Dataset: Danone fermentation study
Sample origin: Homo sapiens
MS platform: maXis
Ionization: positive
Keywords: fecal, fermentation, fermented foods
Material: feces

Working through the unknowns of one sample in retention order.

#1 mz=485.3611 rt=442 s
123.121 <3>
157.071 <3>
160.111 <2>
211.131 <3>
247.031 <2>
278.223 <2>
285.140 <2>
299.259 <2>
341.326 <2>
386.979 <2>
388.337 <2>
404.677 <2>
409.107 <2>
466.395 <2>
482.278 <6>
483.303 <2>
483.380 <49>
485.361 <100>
Tentative composition C31H49O4+. A better scan would help confirm this.

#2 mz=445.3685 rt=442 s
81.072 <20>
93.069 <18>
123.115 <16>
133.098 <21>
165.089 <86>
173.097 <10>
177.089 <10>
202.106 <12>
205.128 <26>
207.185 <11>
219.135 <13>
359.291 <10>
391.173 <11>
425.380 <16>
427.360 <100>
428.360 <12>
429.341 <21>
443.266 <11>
Tentative composition C29H49O3+.

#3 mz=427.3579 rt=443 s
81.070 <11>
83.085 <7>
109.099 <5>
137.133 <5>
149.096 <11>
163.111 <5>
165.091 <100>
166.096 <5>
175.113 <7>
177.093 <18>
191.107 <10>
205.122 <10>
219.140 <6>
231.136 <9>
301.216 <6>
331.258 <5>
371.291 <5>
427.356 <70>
C29H47O2+; most likely C29H46O2 as [M+H]+. No structure assigned. A better scan would help confirm this. (p = 0.78).
Ranked candidates for C29H46O2 [M+H]+: CC(C)=CCCC(C)=CCCC(C)CCCC1(C)CCc2c(C)c(O)c(C)c(C)c2O1, p=0.28; Cc1c(C)c2c(c(C)c1O)CCC(C)(CCCC(C)CC=CC(C)C=CCC(C)C)O2, p=0.13; C=CC(C(C)CCC=C(C)CCCC(C)C)C1(C)CCc2c(C)c(O)c(C)c(C)c2O1, p=0.10; none of these, p=0.49

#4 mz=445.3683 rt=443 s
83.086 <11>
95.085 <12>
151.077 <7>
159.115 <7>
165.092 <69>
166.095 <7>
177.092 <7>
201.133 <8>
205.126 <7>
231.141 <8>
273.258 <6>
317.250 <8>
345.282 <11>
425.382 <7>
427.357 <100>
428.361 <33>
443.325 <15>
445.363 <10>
Peaks explained: 427.357 C29H47O2+, 273.258 C20H33+, 177.092 C11H13O2+, 95.085 C7H11+, 83.086 C6H11+. C29H49O3+; most likely C29H48O3 as [M+H]+. No structure assigned.

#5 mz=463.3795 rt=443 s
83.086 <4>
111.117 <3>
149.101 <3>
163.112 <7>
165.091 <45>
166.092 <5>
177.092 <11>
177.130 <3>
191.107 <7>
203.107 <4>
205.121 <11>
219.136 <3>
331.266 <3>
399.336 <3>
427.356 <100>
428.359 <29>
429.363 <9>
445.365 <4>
Fragments: 427.356 C29H47O2+, 165.091 C10H13O2+. [M+H]+ of C29H50O4; a weak lead is Cc1c(C)c2c(c(C)c1O)CCC(C)(CCCC(C)CCCC(C)(O)CCCC(C)(C)O)O2 or something close to it. Likely class: Prenol lipids. (p = 0.51).
Ranked candidates for C29H50O4 [M+H]+: Cc1c(C)c2c(c(C)c1O)CCC(C)(CCCC(C)CCCC(C)(O)CCCC(C)(C)O)O2, p=0.37; CC1=C(C)C(=O)C(CCC(C)(O)CCCC(C)CCCC(C)CCCC(C)(C)O)=C(C)C1=O, p=0.10; Cc1c(C)c2c(c(C)c1O)CCC(C)(CCCC(C)CC(O)CC(C)CCCC(C)(C)O)O2, p=0.09; Cc1c(C)c2c(c(C)c1O)CC(O)C(C)(CCCC(C)CCCC(C)CCCC(C)CO)O2 (in silico), p=0.04; none of these, p=0.40

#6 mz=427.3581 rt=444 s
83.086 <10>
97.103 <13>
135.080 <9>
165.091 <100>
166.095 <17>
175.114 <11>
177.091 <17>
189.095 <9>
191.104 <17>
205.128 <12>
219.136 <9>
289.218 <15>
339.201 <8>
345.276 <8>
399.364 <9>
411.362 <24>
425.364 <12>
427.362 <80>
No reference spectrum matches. Candidate ion formulas, none certain: C29H47O2+, score 0.36. By mass alone: 83.086 C6H11+.

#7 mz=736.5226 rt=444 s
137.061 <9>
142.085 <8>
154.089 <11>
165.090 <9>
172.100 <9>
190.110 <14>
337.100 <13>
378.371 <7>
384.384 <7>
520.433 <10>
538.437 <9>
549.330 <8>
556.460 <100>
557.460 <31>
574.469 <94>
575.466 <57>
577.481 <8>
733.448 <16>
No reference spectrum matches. No confident formula. Precursor loses C6H10O5 to 574.469, C6H12O6 to 556.460.

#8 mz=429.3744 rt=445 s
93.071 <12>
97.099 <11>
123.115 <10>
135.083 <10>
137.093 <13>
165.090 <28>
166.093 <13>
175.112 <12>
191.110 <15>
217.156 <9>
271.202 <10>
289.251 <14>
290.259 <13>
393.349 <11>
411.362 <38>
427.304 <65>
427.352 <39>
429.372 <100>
The ion is C29H49O2+. A better scan would help confirm this.

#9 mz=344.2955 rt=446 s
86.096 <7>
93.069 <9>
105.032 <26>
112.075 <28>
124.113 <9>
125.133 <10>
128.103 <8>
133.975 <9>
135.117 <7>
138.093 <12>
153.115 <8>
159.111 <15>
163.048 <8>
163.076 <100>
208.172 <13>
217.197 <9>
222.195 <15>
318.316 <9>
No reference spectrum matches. No confident formula. By mass alone: 135.117 C10H15+, 125.133 C9H17+, 124.113 C8H14N+, 86.096 C5H12N+.

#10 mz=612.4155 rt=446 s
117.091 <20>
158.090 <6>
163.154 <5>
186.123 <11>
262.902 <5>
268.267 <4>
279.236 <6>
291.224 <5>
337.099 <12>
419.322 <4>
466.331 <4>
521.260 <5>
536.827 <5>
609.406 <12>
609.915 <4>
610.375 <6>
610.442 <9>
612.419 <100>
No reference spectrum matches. No confident formula. By mass alone: 117.091 C6H13O2+.

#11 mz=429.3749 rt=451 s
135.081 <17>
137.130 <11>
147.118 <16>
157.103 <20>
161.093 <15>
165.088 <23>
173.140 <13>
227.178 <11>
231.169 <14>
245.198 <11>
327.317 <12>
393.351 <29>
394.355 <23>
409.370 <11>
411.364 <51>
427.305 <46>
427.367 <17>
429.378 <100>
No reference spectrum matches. No confident formula. Precursor loses H2O to 411.364, HF to 409.370. By mass alone: 173.140 C7H17N4O+.

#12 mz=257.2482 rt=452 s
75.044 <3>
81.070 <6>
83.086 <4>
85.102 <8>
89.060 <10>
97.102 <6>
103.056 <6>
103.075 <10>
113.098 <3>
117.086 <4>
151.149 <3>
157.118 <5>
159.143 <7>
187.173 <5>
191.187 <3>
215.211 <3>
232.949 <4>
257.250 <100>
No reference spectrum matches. No confident formula. By mass alone: 83.086 C6H11+, 75.044 C3H7O2+.

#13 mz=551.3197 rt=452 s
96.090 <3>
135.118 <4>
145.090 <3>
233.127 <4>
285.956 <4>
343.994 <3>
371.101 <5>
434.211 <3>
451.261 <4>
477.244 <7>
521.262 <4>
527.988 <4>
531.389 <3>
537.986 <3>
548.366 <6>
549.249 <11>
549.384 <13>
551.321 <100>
Tentative composition C28H48NaO9+. This ion alone may not settle the call.

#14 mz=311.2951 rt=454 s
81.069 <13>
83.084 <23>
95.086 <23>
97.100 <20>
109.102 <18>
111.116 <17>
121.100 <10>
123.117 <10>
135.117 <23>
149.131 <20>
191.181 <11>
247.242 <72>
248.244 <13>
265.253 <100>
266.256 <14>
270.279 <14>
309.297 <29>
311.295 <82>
A weak lead: FA 18:1 ethyl ester, C20H38O2, [M+H]+. A better scan would help confirm this. (p = 0.52)

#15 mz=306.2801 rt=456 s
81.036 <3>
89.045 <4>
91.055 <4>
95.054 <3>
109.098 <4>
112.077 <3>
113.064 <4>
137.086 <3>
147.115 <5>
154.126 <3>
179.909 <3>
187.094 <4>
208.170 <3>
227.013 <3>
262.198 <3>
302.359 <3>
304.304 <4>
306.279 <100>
Tentative composition C20H36NO+. A better scan would help confirm this.

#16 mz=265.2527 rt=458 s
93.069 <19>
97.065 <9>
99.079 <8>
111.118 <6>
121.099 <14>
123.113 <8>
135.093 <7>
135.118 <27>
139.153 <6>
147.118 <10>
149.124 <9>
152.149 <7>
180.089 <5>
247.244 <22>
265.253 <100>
C18H33O+; most likely C18H32O as [M+H]+. No structure assigned.

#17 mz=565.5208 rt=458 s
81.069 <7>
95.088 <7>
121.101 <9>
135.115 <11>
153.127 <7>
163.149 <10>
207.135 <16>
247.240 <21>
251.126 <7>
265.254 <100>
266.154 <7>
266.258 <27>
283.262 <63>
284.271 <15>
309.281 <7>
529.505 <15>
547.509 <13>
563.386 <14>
Assigned ions: 547.509 C36H67O3+, 265.254 C18H33O+, 163.149 C12H19+, 121.101 C9H13+. The ion is C36H69O4+.

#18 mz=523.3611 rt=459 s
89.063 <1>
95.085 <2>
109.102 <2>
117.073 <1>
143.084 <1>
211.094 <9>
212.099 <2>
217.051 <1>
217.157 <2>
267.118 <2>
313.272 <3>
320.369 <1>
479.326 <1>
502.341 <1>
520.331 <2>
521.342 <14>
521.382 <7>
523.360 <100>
Peaks explained: 217.157 C13H22NaO+, 211.094 C9H16NaO4+, 95.085 C7H11+. Tentative composition C28H52NaO7+.

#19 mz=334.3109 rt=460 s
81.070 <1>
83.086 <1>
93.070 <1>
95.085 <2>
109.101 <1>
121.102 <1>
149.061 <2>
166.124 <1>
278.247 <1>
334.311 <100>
Assigned ions: 109.101 C8H13+, 95.085 C7H11+, 81.070 C6H9+. The ion is C22H40NO+. (p = 0.90)

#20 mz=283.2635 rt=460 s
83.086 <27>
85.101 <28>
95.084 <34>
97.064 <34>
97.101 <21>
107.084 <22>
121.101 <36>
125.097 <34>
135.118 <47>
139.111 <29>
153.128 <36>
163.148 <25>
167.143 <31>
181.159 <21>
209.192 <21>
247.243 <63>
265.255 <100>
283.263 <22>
Fragments: 247.243 C18H31+, 135.118 C10H15+, 121.101 C9H13+. The ion is C18H35O2+. (p = 1.00)

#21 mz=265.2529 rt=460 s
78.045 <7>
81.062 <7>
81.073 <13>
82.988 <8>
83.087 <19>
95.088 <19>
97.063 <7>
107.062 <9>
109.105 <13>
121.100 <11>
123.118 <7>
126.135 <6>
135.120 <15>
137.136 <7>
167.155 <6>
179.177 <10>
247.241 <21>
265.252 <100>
The ion is C18H33O+.

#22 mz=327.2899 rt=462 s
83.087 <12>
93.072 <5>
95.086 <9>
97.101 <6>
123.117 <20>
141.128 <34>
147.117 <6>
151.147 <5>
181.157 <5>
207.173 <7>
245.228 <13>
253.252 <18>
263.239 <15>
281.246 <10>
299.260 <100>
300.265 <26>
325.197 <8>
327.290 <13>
Tentative composition C20H39O3+. A better scan would help confirm this.

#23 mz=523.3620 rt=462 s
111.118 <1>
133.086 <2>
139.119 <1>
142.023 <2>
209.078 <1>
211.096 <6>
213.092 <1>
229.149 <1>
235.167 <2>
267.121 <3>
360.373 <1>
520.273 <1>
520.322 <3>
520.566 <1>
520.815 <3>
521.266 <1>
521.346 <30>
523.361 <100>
Tentative composition C30H51O7+. A better scan would help confirm this.

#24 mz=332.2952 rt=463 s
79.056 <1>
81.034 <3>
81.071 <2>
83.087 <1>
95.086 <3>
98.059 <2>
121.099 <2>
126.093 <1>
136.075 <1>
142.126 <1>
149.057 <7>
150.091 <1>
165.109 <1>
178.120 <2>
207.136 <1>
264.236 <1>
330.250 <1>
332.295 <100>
Main product ions: 95.086 C7H11+, 81.071 C6H9+, 81.034 C5H5O+. Tentative composition C22H38NO+.

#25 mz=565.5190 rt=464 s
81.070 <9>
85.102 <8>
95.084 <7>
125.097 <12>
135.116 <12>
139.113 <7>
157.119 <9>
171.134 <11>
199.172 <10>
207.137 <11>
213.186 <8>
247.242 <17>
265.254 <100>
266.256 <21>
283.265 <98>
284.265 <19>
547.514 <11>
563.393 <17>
Assigned ions: 265.254 C18H33O+, 247.242 C18H31+, 125.097 C8H13O+. The ion is C36H69O4+.
